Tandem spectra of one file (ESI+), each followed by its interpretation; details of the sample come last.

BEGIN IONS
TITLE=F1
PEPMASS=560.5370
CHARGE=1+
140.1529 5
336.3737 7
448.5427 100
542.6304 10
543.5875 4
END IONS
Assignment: Reads as inorganic or metal-containing ion. Elutes at 1624 s.

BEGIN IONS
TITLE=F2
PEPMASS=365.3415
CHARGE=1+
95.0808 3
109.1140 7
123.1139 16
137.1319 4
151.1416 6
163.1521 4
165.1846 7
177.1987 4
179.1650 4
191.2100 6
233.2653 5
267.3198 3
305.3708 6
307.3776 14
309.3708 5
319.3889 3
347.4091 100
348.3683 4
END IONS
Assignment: The ion is C24H45O2+. This scan alone may not settle the call. Much of the strong signal is not assigned to this ion. Elutes at 1628 s.

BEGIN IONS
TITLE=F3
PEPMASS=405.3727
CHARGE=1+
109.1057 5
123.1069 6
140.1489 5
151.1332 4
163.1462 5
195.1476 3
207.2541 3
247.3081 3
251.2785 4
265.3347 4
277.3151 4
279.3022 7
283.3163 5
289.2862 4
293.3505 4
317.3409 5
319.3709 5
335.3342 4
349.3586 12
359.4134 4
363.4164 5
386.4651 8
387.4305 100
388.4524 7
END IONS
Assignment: Tentative composition C27H49O2+. This scan alone may not settle the call. Elutes at 1631 s.

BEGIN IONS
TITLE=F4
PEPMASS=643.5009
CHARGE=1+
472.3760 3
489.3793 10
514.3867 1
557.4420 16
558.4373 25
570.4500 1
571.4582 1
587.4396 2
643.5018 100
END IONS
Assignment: Reads as inorganic or metal-containing ion. This scan alone may not settle the call. Elutes at 1622 s.

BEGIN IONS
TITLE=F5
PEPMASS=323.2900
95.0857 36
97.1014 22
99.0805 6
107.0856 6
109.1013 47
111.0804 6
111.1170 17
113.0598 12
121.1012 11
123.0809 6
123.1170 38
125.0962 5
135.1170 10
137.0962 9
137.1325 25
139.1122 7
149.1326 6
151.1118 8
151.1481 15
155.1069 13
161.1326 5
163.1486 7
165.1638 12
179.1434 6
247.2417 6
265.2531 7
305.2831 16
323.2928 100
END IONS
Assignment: Fragments with one fitting formula: 123.1170 C9H15+, 123.0809 C8H11O+, 121.1012 C9H13+, 111.1170 C8H15+, 109.1013 C8H13+, 107.0856 C8H11+, 97.1014 C7H13+, 95.0857 C7H11+. Elutes at 1630 s.

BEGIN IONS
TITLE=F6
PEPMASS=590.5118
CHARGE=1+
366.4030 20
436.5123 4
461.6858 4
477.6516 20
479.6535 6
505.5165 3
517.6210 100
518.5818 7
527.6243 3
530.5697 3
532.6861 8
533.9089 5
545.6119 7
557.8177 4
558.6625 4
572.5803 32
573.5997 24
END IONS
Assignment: Reads as inorganic or metal-containing ion. Elutes at 1619 s.

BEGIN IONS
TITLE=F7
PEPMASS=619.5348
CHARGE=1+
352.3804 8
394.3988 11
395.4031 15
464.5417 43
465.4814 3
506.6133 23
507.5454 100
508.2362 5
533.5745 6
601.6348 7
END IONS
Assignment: Reads as inorganic or metal-containing ion. Elutes at 1620 s.

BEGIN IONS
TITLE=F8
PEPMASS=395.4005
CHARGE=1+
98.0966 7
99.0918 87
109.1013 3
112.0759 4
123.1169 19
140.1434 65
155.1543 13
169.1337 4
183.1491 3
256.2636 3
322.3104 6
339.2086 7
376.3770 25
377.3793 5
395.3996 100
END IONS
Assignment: Tentative composition C25H51N2O+. Elutes at 1639 s.
Peaks: 98.0966 C6H12N+; 99.0918 C5H11N2+; 112.0759 C6H10NO+; 123.1169 C9H15+; 140.1434 C9H18N+; 155.1543 C9H19N2+; 169.1337 C9H17N2O+; 322.3104 C21H40NO+ (loss of C4H11N); 395.3996 C25H51N2O+ (precursor)

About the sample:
Species: Homo sapiens
Acquired on: LTQ Orbitrap Velos
Study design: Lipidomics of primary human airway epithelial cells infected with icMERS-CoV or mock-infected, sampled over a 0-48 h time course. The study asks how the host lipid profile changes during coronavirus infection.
Sample: method: lipidomics LC-MS/MS positive mode, HSS T3 column, LTQ Orbitrap Velos; time: 12 h; material: primary human airway epithelial cells; treatment: icMERS-CoV infection
Dataset: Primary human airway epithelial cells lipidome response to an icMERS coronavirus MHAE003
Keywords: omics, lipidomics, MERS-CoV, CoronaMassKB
